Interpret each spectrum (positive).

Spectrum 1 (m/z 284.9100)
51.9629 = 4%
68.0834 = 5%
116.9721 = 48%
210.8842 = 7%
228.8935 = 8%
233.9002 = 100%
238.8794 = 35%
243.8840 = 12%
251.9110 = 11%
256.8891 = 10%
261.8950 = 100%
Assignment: Likely inorganic or metal-containing ion. RT 645 s.

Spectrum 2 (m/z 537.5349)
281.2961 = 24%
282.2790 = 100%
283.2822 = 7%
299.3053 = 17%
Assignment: [M+H]+ of C34H68N2O2; a weak lead is N-[2-(hexadecanoylamino)ethyl]hexadecanamide, CCCCCCCCCCCCCCCC(=O)NCCNC(=O)CCCCCCCCCCCCCCC or something close to it. RT 677 s.
Peak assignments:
  281.2961 C18H37N2+
  282.2790 C18H36NO+
  299.3053 C18H39N2O+
Structure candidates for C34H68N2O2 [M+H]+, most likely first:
  N-[2-(hexadecanoylamino)ethyl]hexadecanamide, CCCCCCCCCCCCCCCC(=O)NCCNC(=O)CCCCCCCCCCCCCCC, p=0.53
  not listed, p=0.47

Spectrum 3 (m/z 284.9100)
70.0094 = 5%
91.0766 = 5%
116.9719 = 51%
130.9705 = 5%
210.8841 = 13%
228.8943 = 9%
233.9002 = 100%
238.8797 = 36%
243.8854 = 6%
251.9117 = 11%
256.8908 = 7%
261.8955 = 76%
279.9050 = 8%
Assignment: Likely inorganic or metal-containing ion. RT 678 s.

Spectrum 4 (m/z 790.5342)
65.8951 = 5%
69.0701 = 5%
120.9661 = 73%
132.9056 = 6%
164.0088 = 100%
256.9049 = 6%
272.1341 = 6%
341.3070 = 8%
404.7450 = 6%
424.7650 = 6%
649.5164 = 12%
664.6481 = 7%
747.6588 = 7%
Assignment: Tentative composition C43H78NNaO8P+. RT 702 s.
Peak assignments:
  69.0701 C5H9+
  164.0088 C2H8NNaO4P+
  341.3070 C21H41O3+
  649.5164 C41H70NaO4+

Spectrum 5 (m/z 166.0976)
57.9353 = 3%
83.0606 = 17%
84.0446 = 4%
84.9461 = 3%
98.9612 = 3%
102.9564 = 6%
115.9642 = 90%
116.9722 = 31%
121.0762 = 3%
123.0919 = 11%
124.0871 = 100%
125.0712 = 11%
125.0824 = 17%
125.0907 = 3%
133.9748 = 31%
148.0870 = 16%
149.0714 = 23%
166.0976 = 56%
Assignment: Ion C8H12N3O+, likely [M+H]+ of C8H11N3O; structure open. A better scan would help confirm this. RT 704 s.
Peak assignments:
  83.0606 C4H7N2+
  84.0446 C4H6NO+
  123.0919 C7H11N2+
  124.0871 C6H10N3+
  125.0712 C6H9N2O+
  148.0870 C8H10N3+
  149.0714 C8H9N2O+
  166.0976 C8H12N3O+ (precursor)

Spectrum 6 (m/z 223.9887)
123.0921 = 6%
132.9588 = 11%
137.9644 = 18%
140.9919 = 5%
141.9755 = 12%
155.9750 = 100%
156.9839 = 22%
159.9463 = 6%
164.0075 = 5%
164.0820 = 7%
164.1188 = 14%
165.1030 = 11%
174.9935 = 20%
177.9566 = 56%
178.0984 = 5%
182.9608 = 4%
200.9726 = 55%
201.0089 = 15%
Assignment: Likely inorganic or metal-containing ion. RT 706 s.

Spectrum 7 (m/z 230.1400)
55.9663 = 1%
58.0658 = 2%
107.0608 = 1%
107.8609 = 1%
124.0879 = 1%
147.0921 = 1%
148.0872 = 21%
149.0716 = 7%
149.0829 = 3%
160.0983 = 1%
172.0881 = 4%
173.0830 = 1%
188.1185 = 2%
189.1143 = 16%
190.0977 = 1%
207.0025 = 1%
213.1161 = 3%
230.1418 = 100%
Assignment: Tentative composition C12H16N5+. RT 707 s.
Peak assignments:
  58.0658 C3H8N+
  107.0608 C6H7N2+
  147.0921 C9H11N2+
  148.0872 C8H10N3+
  149.0829 C7H9N4+
  172.0881 C10H10N3+
  173.0830 C9H9N4+
  188.1185 C11H14N3+
  189.1143 C10H13N4+
  230.1418 C12H16N5+ (precursor)

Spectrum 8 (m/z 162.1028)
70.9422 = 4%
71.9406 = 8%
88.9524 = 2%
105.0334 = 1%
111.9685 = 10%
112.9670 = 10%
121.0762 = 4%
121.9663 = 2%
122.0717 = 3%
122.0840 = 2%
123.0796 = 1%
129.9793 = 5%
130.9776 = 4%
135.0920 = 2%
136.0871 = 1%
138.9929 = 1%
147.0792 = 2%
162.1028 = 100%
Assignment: Tentative composition C9H12N3+. RT 707 s.

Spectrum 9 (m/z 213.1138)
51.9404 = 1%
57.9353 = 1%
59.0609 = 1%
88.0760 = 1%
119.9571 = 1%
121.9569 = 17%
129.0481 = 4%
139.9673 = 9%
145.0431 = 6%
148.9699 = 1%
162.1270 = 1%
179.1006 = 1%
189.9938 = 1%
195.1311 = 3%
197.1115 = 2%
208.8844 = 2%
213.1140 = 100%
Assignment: Likely inorganic or metal-containing ion. A better scan would help confirm this. RT 708 s.

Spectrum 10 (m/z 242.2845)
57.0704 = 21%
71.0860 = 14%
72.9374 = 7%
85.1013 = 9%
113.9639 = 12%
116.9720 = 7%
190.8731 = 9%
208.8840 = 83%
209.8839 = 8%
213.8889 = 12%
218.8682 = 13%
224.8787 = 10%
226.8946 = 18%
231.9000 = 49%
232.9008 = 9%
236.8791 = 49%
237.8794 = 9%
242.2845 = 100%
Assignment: Tentative composition C16H36N+. Some main peaks are unassigned, so the spectrum may be mixed. RT 708 s.

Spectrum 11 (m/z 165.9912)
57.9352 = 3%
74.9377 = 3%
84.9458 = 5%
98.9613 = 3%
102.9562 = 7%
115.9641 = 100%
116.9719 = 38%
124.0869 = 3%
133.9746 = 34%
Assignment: Likely inorganic or metal-containing ion. RT 709 s.

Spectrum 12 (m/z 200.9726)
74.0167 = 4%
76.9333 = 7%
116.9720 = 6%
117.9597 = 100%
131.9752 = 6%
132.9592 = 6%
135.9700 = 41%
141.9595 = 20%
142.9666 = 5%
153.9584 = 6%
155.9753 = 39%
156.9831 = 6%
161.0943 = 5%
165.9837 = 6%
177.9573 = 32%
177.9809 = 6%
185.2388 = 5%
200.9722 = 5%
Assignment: Likely inorganic or metal-containing ion. RT 709 s.

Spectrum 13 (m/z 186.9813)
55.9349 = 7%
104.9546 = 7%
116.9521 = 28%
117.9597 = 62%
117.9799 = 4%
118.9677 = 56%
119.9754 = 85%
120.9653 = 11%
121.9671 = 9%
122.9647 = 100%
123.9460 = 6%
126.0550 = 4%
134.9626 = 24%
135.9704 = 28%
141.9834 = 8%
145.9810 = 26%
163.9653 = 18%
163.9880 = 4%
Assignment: Likely inorganic or metal-containing ion. RT 709 s.

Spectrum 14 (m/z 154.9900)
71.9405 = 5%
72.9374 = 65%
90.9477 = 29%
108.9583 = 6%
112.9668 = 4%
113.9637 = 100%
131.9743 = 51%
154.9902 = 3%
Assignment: Likely inorganic or metal-containing ion. RT 710 s.

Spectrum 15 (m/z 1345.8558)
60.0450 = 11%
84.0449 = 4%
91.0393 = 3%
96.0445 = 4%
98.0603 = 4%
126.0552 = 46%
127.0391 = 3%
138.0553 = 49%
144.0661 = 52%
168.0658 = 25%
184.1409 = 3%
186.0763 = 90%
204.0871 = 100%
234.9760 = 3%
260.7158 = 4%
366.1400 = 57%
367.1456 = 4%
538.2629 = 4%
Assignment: By mass alone: 168.0658 C8H10NO3+, 144.0661 C6H10NO3+, 138.0553 C7H8NO2+, 126.0552 C6H8NO2+, 60.0450 C2H6NO+. RT 710 s.

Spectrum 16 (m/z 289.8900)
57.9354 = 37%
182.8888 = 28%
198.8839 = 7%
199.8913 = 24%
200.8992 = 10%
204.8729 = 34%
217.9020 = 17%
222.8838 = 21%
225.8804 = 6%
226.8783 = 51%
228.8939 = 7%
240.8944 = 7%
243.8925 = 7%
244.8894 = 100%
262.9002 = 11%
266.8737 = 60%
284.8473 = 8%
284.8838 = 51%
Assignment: Likely inorganic or metal-containing ion. RT 710 s.

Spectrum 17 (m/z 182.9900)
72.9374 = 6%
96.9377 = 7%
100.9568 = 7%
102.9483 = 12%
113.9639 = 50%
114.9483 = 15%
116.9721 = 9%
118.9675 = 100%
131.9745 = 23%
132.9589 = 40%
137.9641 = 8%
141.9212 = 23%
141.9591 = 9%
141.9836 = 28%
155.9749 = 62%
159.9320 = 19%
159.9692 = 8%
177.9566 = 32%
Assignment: Likely inorganic or metal-containing ion. RT 712 s.

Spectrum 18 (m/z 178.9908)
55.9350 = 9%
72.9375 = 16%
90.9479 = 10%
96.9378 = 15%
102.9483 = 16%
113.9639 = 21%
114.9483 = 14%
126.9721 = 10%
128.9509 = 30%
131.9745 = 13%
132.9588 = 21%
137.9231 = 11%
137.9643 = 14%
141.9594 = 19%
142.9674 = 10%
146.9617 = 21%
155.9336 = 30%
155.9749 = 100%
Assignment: Likely inorganic or metal-containing ion. RT 712 s.

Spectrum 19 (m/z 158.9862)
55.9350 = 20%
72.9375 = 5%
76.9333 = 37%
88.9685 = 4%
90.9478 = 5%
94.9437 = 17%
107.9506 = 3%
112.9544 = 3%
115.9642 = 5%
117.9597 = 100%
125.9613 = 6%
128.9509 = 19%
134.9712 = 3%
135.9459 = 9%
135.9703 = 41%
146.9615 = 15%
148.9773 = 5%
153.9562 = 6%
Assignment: Likely inorganic or metal-containing ion. RT 712 s.

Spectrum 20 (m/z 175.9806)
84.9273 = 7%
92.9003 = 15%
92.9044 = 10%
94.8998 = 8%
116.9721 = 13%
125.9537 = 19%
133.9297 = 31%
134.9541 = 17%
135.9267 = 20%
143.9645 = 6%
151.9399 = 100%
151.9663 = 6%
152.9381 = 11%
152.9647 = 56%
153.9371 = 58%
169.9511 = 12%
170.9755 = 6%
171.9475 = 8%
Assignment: Likely inorganic or metal-containing ion. RT 712 s.

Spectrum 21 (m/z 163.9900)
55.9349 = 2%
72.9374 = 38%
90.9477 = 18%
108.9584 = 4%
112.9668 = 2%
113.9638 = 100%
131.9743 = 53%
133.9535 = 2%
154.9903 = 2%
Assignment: Likely inorganic or metal-containing ion. RT 712 s.

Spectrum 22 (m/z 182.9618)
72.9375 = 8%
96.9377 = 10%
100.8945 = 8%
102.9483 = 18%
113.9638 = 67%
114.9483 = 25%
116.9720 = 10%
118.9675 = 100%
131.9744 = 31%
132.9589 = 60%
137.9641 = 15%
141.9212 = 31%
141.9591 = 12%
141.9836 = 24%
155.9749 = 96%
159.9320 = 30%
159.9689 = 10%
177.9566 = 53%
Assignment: Likely inorganic or metal-containing ion. RT 713 s.

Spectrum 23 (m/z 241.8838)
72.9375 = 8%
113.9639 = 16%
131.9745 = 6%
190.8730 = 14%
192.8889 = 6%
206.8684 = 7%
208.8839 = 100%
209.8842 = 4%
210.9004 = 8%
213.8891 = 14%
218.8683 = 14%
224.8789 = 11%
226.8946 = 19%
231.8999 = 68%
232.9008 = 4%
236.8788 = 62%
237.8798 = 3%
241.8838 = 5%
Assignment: Likely inorganic or metal-containing ion. RT 713 s.

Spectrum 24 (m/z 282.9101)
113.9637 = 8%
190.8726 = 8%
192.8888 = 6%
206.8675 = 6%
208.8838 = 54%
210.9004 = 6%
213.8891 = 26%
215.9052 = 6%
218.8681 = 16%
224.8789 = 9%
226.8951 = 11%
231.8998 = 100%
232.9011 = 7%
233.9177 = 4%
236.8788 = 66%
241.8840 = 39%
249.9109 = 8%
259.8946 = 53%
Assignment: Likely inorganic or metal-containing ion. RT 713 s.

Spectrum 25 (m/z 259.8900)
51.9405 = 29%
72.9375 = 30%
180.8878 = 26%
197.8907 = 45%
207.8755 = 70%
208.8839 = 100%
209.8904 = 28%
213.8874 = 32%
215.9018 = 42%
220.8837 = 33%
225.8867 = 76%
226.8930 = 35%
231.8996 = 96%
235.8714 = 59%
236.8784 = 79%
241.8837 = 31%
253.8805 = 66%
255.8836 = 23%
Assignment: Likely inorganic or metal-containing ion. RT 713 s.

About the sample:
Organism: Mus musculus
Mass spectrometer: Q Exactive
Method: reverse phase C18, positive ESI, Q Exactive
Material: colon
Extract: methanol-water (1:1)
Data set: ABX 3D Mouse Plates 1-16
Repository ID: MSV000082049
